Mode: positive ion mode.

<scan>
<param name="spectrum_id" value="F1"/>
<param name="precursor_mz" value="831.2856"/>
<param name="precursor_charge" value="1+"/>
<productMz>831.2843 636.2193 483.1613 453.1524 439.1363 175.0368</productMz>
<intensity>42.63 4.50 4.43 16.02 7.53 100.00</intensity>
<ion>"C42H48NaO16+ precursor" "" "" "C23H26NaO8+" "" "C8H8NaO3+"</ion>
</scan>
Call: C42H48NaO16+; most likely C42H48O16 as [M+Na]+. No structure assigned. (p = 0.83). Elutes at 6.9 min.
Possible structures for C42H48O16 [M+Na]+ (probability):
  COc1cc(C(=O)C(CO)Oc2c(OC)cc(C3OCC4C(c5cc(OC)c(OC(CO)C(O)c6ccc(O)c(OC)c6)c(OC)c5)OCC34)cc2OC)ccc1O (in silico), p=0.07
  COc1cc(C(=O)C(CO)Oc2ccc(C(O)C(CO)Oc3c(OC)cc(C4OCC5C(c6cc(OC)c(O)c(OC)c6)OCC45)cc3OC)cc2OC)ccc1O (in silico), p=0.03
  COc1cc(C(=O)C(CO)Oc2c(OC)cc(C3OCC4C(c5cc(OC)c(OC(CO)C(O)c6cccc(O)c6OC)c(OC)c5)OCC34)cc2OC)ccc1O (in silico), p=0.03
  other, p=0.87

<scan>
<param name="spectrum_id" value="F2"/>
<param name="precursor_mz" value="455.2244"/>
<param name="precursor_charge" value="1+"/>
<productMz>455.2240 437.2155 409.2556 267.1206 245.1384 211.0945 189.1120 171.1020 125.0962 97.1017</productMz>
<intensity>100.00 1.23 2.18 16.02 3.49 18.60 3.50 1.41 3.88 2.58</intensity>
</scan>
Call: Fragments with one fitting formula: 171.1020 C9H15O3+, 125.0962 C8H13O+, 97.1017 C7H13+. Formula: undetermined. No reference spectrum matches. Elutes at 7.0 min.

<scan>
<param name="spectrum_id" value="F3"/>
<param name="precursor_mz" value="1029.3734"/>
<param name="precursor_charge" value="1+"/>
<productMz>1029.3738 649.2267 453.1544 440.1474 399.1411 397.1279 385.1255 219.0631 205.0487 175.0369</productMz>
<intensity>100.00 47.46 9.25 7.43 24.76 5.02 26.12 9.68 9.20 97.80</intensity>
<ion>"C52H62NaO20+ precursor" "C33H38NaO12+" "C23H26NaO8+" "" "" "C20H22NaO7+" "" "C10H12NaO4+" "C9H10NaO4+" "C8H8NaO3+"</ion>
</scan>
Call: [M+Na]+ of C52H62O20, probably COc1cc(C(O)C(CO)Oc2ccc(C(O)C(CO)Oc3c(OC)cc(C4OCC5C(c6cc(OC)c(OC(CO)C(O)c7ccc(O)c(OC)c7)c(OC)c6)OCC45)cc3OC)cc2OC)ccc1O. (p = 0.73). Elutes at 6.3 min.
Possible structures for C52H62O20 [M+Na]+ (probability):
  COc1cc(C(O)C(CO)Oc2ccc(C(O)C(CO)Oc3c(OC)cc(C4OCC5C(c6cc(OC)c(OC(CO)C(O)c7ccc(O)c(OC)c7)c(OC)c6)OCC45)cc3OC)cc2OC)ccc1O, p=0.73
  other, p=0.27

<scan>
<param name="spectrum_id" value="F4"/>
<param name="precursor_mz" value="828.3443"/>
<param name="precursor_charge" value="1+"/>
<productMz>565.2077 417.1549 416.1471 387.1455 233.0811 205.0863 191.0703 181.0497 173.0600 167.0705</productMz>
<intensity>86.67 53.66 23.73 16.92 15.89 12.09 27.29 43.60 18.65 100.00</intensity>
<ion>"C31H33O10+" "C22H25O8+" "C22H24O8+•" "C21H23O7+" "C13H13O4+" "C12H13O3+" "C11H11O3+" "C9H9O4+" "C11H9O2+" "C9H11O3+"</ion>
</scan>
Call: Tentatively COc1cc(C(O)C(CO)Oc2c(OC)cc(C3OCC4C(c5cc(OC)c(OC(CO)C(O)c6ccc(O)c(OC)c6)c(OC)c5)OCC34)cc2OC)ccc1O or a related isomer (C42H50O16, [M+NH4]+). (p = 0.52). Elutes at 6.5 min.
Possible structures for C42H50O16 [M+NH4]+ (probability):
  COc1cc(C(O)C(CO)Oc2ccc(C(O)C(CO)Oc3c(OC)cc(C4OCC5C(c6cc(OC)c(O)c(OC)c6)OCC45)cc3OC)cc2OC)ccc1O, p=0.20
  COc1cc(C(O)C(CO)Oc2c(OC)cc(C3OCC4C(c5cc(OC)c(OC(CO)C(O)c6ccc(O)c(OC)c6)c(OC)c5)OCC34)cc2OC)ccc1O, p=0.07
  Phyllostadimer A, COc1cc(C(O)C2COC(c3cc(OC)c(O)c(OC)c3)C(C3COC(C(O)c4ccc(O)c(OC)c4)COC3c3cc(OC)c(O)c(OC)c3)CO2)ccc1O, p=0.03
  other, p=0.70

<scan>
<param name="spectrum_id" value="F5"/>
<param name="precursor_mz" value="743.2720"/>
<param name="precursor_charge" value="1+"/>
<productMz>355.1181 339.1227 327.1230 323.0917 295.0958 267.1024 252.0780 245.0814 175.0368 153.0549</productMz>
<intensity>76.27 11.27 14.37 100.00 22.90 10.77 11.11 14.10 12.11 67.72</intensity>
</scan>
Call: Fragments with one fitting formula: 153.0549 C8H9O3+. Formula: undetermined. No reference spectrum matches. Elutes at 6.2 min.

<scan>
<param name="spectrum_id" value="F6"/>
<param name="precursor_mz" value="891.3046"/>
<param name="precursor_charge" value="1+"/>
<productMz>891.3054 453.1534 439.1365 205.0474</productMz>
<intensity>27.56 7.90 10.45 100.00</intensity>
<ion>"C44H52NaO18+ precursor" "C23H26NaO8+" "C22H24NaO8+" "C9H10NaO4+"</ion>
</scan>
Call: C44H52NaO18+; most likely C44H52O18 as [M+Na]+. No structure assigned. (p = 0.81). Elutes at 6.6 min.
Possible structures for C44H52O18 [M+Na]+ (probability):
  COc1cc(C(=O)C(CO)Oc2c(OC)cc(C3OCC4C(c5cc(OC)c(OC(CO)C(O)c6cc(OC)c(O)c(OC)c6)c(OC)c5)OCC34)cc2OC)cc(OC)c1O (in silico), p=0.14
  COc1cc(C(=O)C(CO)Oc2c(OC)cc(C(O)C(CO)Oc3c(OC)cc(C4OCC5C(c6cc(OC)c(O)c(OC)c6)OCC45)cc3OC)cc2OC)cc(OC)c1O (in silico), p=0.04
  other, p=0.82

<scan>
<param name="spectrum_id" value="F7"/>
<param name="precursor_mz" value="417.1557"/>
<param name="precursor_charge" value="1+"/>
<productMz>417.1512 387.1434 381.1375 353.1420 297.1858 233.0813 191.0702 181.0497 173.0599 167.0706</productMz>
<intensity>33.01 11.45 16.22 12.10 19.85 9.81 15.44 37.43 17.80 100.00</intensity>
<ion>"C22H25O8+ precursor" "" "" "" "" "C13H13O4+" "C11H11O3+" "C9H9O4+" "C11H9O2+" "C9H11O3+"</ion>
</scan>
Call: [M+H-H2O]+ of C22H26O9; best candidate, uncertain: Ciwujiatone, COc1cc(C(=O)C2COC(c3cc(OC)c(O)c(OC)c3)C2CO)cc(OC)c1O. (p = 0.56). Elutes at 7.0 min.
Possible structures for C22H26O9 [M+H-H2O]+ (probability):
  Ciwujiatone, COc1cc(C(=O)C2COC(c3cc(OC)c(O)c(OC)c3)C2CO)cc(OC)c1O, p=0.56
  COc1cc(C2OCC3C2COC3(O)c2cc(OC)c(O)c(OC)c2)cc(OC)c1O (in silico), p=0.03
  other, p=0.41

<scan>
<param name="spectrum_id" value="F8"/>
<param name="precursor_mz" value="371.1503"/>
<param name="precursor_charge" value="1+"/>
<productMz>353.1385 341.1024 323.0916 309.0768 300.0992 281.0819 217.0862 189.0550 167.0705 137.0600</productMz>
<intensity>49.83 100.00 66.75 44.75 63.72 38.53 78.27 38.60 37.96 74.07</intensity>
<ion>"C21H21O5+ (loss of H2O)" "C19H17O6+ (loss of C2H6)" "C19H15O5+ (loss of C2H8O)" "C18H13O5+ (loss of C3H10O)" "" "C17H13O4+ (loss of C4H10O2)" "C13H13O3+" "C11H9O3+" "C9H11O3+" "C8H9O2+"</ion>
</scan>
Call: Tentative composition C21H23O6+. (p = 0.63). Elutes at 6.2 min.

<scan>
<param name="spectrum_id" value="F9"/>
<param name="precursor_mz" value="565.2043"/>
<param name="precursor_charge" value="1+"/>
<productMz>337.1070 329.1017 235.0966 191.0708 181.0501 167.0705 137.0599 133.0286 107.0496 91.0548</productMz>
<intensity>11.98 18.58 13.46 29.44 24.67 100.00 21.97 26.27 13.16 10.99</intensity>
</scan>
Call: Fragments with one fitting formula: 107.0496 C7H7O+, 91.0548 C7H7+. Tentative formulas, best first: C24H38O13P+ (96% of fragment height). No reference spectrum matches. Elutes at 6.4 min.

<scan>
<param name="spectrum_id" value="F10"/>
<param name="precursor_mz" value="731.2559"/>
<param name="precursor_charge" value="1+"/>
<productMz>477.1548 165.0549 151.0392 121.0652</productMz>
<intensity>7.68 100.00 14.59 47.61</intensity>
<ion>"C27H25O8+" "C9H9O3+" "C8H7O3+" "C8H9O+"</ion>
</scan>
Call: Tentative composition C36H43O16+. (p = 0.69). Elutes at 6.3 min.

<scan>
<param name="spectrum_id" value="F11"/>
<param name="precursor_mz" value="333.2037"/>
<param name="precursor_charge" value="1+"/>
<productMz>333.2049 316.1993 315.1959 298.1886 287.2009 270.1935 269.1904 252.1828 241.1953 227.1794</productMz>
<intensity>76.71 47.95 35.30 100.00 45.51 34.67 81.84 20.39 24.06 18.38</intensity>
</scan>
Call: Tentative composition C18H30NaO4+. This spectrum alone may not be enough to confirm it. Elutes at 7.0 min.

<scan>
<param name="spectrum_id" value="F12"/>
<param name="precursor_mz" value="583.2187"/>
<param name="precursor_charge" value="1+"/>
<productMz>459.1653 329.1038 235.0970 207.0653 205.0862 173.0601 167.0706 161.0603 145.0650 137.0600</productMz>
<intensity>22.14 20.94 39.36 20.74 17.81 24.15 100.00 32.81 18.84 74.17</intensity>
<ion>"C24H27O9+" "C18H17O6+" "C13H15O4+" "C11H11O4+" "C12H13O3+" "C11H9O2+" "C9H11O3+" "C10H9O2+" "C10H9O+" "C8H9O2+"</ion>
</scan>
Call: C31H35O11+; most likely C31H34O11 as [M+H]+. No structure assigned. (p = 0.85). Elutes at 6.4 min.

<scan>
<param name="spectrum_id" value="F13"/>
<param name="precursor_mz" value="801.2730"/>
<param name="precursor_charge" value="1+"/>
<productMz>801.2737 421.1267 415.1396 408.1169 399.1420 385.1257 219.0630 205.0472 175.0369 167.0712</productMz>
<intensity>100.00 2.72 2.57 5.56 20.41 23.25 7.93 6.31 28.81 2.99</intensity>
<ion>"C41H46NaO15+ precursor" "C22H22NaO7+" "C22H23O8+" "C30H16O2+•" "C20H24NaO7+" "" "C10H12NaO4+" "C9H10NaO4+" "C8H8NaO3+" "C9H11O3+"</ion>
</scan>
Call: [M+Na]+ of C41H46O15; best candidate, uncertain: COc1cc(C(O)C(CO)Oc2ccc(C(O)C(CO)Oc3c(OC)cc(C4Oc5c(OC)cc(C=CC=O)cc5C4CO)cc3OC)cc2OC)ccc1O. (p = 0.63). Elutes at 6.2 min.
Possible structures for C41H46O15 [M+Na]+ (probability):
  COc1cc(C(O)C(CO)Oc2ccc(C(O)C(CO)Oc3c(OC)cc(C4Oc5c(OC)cc(C=CC=O)cc5C4CO)cc3OC)cc2OC)ccc1O, p=0.63
  other, p=0.37

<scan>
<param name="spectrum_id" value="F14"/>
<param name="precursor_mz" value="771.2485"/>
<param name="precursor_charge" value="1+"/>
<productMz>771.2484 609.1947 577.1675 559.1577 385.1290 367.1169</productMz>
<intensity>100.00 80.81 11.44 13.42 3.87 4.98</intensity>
<ion>"C36H44NaO17+ precursor" "C30H34NaO12+" "" "C29H28NaO10+" "C21H21O7+" "C19H20NaO6+"</ion>
</scan>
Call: C36H44NaO17+; most likely C36H44O17 as [M+Na]+. No structure assigned. (p = 0.75). Elutes at 7.0 min.
Possible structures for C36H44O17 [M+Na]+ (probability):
  CC=C1C(OC2OC(CO)C(O)C(O)C2O)OC=C(C(=O)OCCc2ccc(O)cc2)C1CC(=O)OCC1OC(Oc2ccccc2)C(O)C(O)C1O (in silico), p=0.04
  COC(=O)C1=COC(OC2OC(CO)C(O)C(O)C2O)C(=CCOC(=O)CCc2cc(OC)c(O)c(OC)c2)C1CC(=O)OCCc1ccc(O)cc1 (in silico), p=0.04
  CC=C1C(OC2OC(CO)C(O)C(O)C2O)OC=C(C(=O)OC)C1CC(=O)OCC1OC(Oc2ccc(OCc3ccccc3)cc2)C(O)C(O)C1O (in silico), p=0.03
  other, p=0.89

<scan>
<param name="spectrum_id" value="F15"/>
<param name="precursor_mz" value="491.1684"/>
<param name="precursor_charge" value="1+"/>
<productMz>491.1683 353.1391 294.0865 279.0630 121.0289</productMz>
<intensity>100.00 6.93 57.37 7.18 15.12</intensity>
<ion>"C26H28NaO8+ precursor" "C21H21O5+" "C16H15NaO4+•" "C15H12NaO4+" "C7H5O2+"</ion>
</scan>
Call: C26H28NaO8+; most likely C26H28O8 as [M+Na]+. No structure assigned. (p = 0.82). Elutes at 6.5 min.
Possible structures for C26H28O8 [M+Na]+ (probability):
  COc1cc(C(O)C(CO)Oc2c(OC)cc3c(c2OC)-c2ccc(O)cc2CC3)ccc1O (in silico), p=0.12
  other, p=0.88

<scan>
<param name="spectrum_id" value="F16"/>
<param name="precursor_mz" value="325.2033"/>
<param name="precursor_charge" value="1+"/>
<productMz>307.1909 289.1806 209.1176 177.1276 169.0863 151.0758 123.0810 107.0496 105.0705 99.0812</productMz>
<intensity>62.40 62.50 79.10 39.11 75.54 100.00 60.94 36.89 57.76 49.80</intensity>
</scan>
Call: Fragments with one fitting formula: 123.0810 C8H11O+, 107.0496 C7H7O+, 105.0705 C8H9+, 99.0812 C6H11O+. Formula: undetermined. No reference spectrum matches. Elutes at 7.0 min.

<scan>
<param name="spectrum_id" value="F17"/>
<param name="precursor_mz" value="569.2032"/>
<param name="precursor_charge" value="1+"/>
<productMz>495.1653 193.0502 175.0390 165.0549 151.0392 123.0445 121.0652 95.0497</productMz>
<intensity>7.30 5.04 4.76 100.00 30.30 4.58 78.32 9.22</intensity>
<ion>"C27H27O9+ (loss of C3H6O2)" "C10H9O4+" "C10H7O3+" "C9H9O3+" "C8H7O3+" "C7H7O2+" "C8H9O+" "C6H7O+"</ion>
</scan>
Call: Tentative composition C30H33O11+. (p = 0.82). Elutes at 6.3 min.

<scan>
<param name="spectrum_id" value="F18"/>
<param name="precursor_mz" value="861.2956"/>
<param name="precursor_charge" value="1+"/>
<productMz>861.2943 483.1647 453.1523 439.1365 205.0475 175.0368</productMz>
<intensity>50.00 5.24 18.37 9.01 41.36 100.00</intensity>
<ion>"C43H50NaO17+ precursor" "C24H28NaO9+" "C23H26NaO8+" "C22H24NaO8+" "C9H10NaO4+" "C8H8NaO3+"</ion>
</scan>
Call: Tentative composition C43H50NaO17+. (p = 0.66). Elutes at 6.6 min.

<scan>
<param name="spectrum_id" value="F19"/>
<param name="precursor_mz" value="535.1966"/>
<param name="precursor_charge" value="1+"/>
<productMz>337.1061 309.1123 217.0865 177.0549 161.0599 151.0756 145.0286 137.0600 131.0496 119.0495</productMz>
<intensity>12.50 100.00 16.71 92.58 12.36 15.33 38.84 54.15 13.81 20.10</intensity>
<ion>"" "C19H17O4+" "C13H13O3+" "C10H9O3+" "C10H9O2+" "C9H11O2+" "C9H5O2+" "C8H9O2+" "C9H7O+" "C8H7O+"</ion>
</scan>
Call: C30H31O9+; most likely C30H30O9 as [M+H]+. No structure assigned. (p = 0.80). Elutes at 6.7 min.
Possible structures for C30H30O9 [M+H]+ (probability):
  COC(=O)C=Cc1ccc(OC(CO)C(Oc2ccc(C=CC(=O)OC)cc2)c2ccc(O)c(OC)c2)cc1, p=0.17
  other, p=0.83

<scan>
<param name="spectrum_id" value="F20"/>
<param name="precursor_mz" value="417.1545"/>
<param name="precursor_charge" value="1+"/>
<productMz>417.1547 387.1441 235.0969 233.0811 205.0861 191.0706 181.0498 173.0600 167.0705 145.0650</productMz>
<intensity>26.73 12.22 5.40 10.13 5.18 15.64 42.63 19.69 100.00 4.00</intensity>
<ion>"C22H25O8+ precursor" "C21H23O7+ (loss of CH2O)" "C13H15O4+" "C13H13O4+" "C12H13O3+" "C11H11O3+" "C9H9O4+" "C11H9O2+" "C9H11O3+" "C10H9O+"</ion>
</scan>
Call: [M+H-H2O]+ of C22H26O9; best candidate, uncertain: Ciwujiatone, COc1cc(C(=O)C2COC(c3cc(OC)c(O)c(OC)c3)C2CO)cc(OC)c1O. Class: Furanoid lignans. (p = 0.60). Elutes at 6.6 min.
Possible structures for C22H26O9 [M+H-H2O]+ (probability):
  Ciwujiatone, COc1cc(C(=O)C2COC(c3cc(OC)c(O)c(OC)c3)C2CO)cc(OC)c1O, p=0.60
  COc1cc(C2OCC3C2COC3(O)c2cc(OC)c(O)c(OC)c2)cc(OC)c1O (in silico), p=0.03
  other, p=0.37

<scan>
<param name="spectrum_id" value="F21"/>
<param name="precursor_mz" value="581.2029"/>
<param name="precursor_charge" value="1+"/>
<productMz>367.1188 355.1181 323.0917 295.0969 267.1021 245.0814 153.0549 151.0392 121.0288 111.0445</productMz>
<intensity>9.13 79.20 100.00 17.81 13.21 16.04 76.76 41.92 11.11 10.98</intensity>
<ion>"C21H19O6+" "C20H19O6+" "C19H15O5+" "C18H15O4+" "C17H15O3+" "C14H13O4+" "C8H9O3+" "C8H7O3+" "C7H5O2+" "C6H7O2+"</ion>
</scan>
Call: Tentative composition C31H33O11+. (p = 0.79). Elutes at 6.6 min.

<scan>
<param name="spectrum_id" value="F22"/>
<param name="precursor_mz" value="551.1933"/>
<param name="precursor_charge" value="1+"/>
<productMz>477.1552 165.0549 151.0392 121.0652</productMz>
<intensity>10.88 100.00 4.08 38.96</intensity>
<ion>"C27H25O8+ (loss of C3H6O2)" "C9H9O3+" "C8H7O3+" "C8H9O+"</ion>
</scan>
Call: Tentative composition C30H31O10+. (p = 0.50). Elutes at 6.3 min.

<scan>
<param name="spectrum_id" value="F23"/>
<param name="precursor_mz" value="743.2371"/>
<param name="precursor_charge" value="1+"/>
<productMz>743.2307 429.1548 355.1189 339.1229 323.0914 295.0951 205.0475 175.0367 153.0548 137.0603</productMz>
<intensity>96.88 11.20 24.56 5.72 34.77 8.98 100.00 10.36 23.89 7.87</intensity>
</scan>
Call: Fragments with one fitting formula: 153.0548 C8H9O3+, 137.0603 C8H9O2+. Formula: undetermined. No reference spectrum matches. Elutes at 6.8 min.

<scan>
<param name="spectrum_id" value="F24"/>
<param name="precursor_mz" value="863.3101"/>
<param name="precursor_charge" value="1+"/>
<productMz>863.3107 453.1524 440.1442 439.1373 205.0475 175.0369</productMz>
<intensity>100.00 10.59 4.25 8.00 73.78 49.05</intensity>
<ion>"C43H52NaO17+ precursor" "C23H26NaO8+" "" "C22H24NaO8+" "C9H10NaO4+" "C8H8NaO3+"</ion>
</scan>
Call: Tentative composition C43H52NaO17+. (p = 0.66). Elutes at 6.3 min.
Possible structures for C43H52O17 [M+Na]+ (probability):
  COc1cc(C(O)C(CO)Oc2c(OC)cc(C(O)C(CO)Oc3c(OC)cc(C4OCC5C(c6cc(OC)c(O)c(OC)c6)OCC45)cc3OC)cc2OC)ccc1O, p=0.30
  5'-Methoxyhedyotisol A, COc1cc(C(O)C(CO)Oc2c(OC)cc(C3OCC4C(c5cc(OC)c(OC(CO)C(O)c6cc(OC)c(O)c(OC)c6)c(OC)c5)OCC34)cc2OC)ccc1O, p=0.23
  COc1ccc(C(O)C(CO)Oc2c(OC)cc(C3OCC4C(c5cc(OC)c(OC(CO)C(O)c6cc(OC)c(O)c(OC)c6)c(OC)c5)OCC34)cc2OC)cc1O, p=0.04
  other, p=0.43

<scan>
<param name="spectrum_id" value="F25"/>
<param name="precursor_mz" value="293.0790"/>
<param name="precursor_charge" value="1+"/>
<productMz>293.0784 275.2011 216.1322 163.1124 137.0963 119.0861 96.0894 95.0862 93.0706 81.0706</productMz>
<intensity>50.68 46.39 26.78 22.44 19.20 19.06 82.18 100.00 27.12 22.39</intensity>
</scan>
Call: Composition C16H14NaO4+; not identified further. Another ion of the same compound would help confirm this. Elutes at 7.0 min.

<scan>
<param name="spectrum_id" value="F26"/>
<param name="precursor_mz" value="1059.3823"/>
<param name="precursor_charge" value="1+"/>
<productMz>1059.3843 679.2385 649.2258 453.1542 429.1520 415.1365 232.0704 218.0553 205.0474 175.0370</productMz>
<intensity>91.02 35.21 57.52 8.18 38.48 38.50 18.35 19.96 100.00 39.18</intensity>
<ion>"C53H64NaO21+ precursor" "C34H40NaO13+" "C33H38NaO12+" "C23H26NaO8+" "C21H26NaO8+" "C20H24NaO8+" "" "C10H11NaO4+•" "C9H10NaO4+" "C8H8NaO3+"</ion>
</scan>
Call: Tentative composition C53H64NaO21+. (p = 0.58). Elutes at 6.7 min.
Possible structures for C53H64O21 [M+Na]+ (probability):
  COc1cc(C(O)C(CO)Oc2ccc(C(O)C(CO)Oc3c(OC)cc(C4OCC5C(c6cc(OC)c(OC(CO)C(O)c7cc(OC)c(O)c(OC)c7)c(OC)c6)OCC45)cc3OC)cc2OC)ccc1O (in silico), p=0.06
  COc1cc(C(O)C(CO)Oc2c(OC)cc(C(O)C(CO)Oc3c(OC)cc(C4OCC5C(c6cc(OC)c(OC(CO)C(O)c7ccc(O)c(OC)c7)c(OC)c6)OCC45)cc3OC)cc2OC)ccc1O (in silico), p=0.05
  other, p=0.89

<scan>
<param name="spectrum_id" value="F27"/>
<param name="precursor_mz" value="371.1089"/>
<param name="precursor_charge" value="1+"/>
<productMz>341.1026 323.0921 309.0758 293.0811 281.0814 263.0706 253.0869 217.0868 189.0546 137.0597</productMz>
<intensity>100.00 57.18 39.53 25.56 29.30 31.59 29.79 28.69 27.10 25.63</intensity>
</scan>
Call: Formula: undetermined. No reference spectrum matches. Elutes at 6.3 min.

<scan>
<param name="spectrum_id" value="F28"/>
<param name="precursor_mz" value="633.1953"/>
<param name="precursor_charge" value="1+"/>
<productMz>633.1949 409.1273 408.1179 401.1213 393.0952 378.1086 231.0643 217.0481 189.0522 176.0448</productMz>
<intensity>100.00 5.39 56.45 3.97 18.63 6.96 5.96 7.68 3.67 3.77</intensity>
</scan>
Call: Tentative composition C32H34NaO12+. Another ion of the same compound would help confirm this. Elutes at 6.6 min.

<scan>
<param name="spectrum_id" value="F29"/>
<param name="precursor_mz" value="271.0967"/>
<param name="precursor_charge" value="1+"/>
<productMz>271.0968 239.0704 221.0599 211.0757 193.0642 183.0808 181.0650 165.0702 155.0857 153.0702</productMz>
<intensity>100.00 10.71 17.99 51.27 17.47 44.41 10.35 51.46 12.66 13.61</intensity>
<ion>"C16H15O4+ precursor" "C15H11O3+ (loss of CH4O)" "C15H9O2+ (loss of CH6O2)" "C14H11O2+ (loss of C2H4O2)" "" "C13H11O+ (loss of C3H4O3)" "C13H9O+ (loss of C3H6O3)" "C13H9+" "C12H11+" "C12H9+"</ion>
</scan>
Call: Tentatively COc1cc(C=Cc2ccc(O)c(C=O)c2)ccc1O or a related isomer (C16H14O4, [M+H]+). Class: Stilbenes. (p = 0.50). Elutes at 6.9 min.
Possible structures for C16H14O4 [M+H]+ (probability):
  COc1cc(C=Cc2ccc(O)c(C=O)c2)ccc1O, p=0.12
  COc1cc(C=Cc2ccc(O)cc2)cc(C=O)c1O (in silico), p=0.05
  other, p=0.83

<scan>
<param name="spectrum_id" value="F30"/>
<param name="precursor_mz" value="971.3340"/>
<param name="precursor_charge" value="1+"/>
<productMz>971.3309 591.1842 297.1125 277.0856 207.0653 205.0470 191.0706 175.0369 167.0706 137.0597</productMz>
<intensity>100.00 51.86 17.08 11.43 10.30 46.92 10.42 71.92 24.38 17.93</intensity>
<ion>"C49H56NaO19+ precursor" "C30H32NaO11+" "C18H17O4+" "" "C11H11O4+" "C9H10NaO4+" "C11H11O3+" "C8H8NaO3+" "C9H11O3+" "C8H9O2+"</ion>
</scan>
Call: C49H56NaO19+; most likely C49H56O19 as [M+Na]+. No structure assigned. Class: Furanoid lignans. (p = 0.79). Elutes at 6.6 min.
Possible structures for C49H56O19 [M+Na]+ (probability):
  COc1cc(C(O)C(CO)Oc2ccc(C(O)C(CO)Oc3c(OC)cc(C4OCC(C(O)c5cc(OC)c(O)c(OC)c5)C4COC(=O)c4ccc(O)cc4)cc3OC)cc2OC)ccc1O (in silico), p=0.17
  other, p=0.83

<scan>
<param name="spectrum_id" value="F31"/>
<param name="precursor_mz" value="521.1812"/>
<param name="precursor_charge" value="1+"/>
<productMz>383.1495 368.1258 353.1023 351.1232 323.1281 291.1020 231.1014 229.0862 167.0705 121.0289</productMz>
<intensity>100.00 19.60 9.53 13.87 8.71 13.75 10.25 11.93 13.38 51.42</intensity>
<ion>"C22H23O6+" "C21H20O6+•" "C20H17O6+" "C21H19O5+" "C20H19O4+" "C19H15O3+" "C14H15O3+" "C14H13O3+" "C9H11O3+" "C7H5O2+"</ion>
</scan>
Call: C29H29O9+; most likely C29H28O9 as [M+H]+. No structure assigned. (p = 0.71). Elutes at 6.1 min.

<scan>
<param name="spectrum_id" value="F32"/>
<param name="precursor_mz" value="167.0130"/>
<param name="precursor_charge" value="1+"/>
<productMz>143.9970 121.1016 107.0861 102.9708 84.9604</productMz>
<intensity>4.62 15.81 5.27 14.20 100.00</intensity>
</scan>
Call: Reads as calcium adduct ion (CaC5H7N2O2+). (p = 0.54). Elutes at 6.3 min.

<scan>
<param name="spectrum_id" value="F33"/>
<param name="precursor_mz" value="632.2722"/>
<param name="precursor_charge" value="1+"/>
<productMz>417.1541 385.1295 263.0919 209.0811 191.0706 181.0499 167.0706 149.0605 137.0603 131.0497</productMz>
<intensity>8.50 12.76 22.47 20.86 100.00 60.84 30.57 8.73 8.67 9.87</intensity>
<ion>"" "C21H21O7+" "C14H15O5+" "C11H13O4+" "C11H11O3+" "C9H9O4+" "C9H11O3+" "C9H9O2+" "C8H9O2+" "C9H7O+"</ion>
</scan>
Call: Tentatively buddlenol C, COc1cc(C(O)C(CO)Oc2c(OC)cc(C3OCC4C(c5cc(OC)c(O)c(OC)c5)OCC34)cc2OC)ccc1O or a related isomer (C32H38O12, [M+NH4]+). Class: Furanoid lignans. (p = 0.52). Elutes at 6.1 min.

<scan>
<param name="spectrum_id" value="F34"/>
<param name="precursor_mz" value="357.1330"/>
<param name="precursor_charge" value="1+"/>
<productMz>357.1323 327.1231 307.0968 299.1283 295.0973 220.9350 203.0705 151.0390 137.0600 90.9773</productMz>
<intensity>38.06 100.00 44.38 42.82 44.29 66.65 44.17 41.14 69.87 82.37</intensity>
<ion>"C20H21O6+ precursor" "C19H19O5+ (loss of CH2O)" "C19H15O4+ (loss of CH6O2)" "C18H19O4+ (loss of C2H2O2)" "C18H15O4+ (loss of C2H6O2)" "" "C12H11O3+" "C8H7O3+" "C8H9O2+" ""</ion>
</scan>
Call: C20H21O6+; most likely C20H20O6 as [M+H]+. No structure assigned. (p = 0.71). Elutes at 6.2 min.
Possible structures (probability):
  Balanophonin, COc1cc(C2Oc3c(OC)cc(C=CC=O)cc3C2CO)ccc1O as [M+H]+, p=0.21
  6-hydroxypinoresinol, COc1cc(C2OCC3C2COC3(O)c2ccc(O)c(OC)c2)ccc1O as [M+H-H2O]+, p=0.05
  COc1cc(C2OCC3(OC3c3ccc(O)c(OC)c3)C2CO)ccc1O as [M+H-H2O]+, p=0.04
  other, p=0.70

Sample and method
Organism or sample type: Mus musculus
Mass spectrometer: Q Exactive
Study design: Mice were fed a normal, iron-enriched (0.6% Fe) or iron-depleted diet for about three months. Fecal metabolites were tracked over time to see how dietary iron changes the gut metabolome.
Health: healthy
Material: feces
Extract: methanol-water (4:1)
Method: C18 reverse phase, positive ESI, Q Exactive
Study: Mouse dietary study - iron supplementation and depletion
Keywords: Dietary study, iron, metals
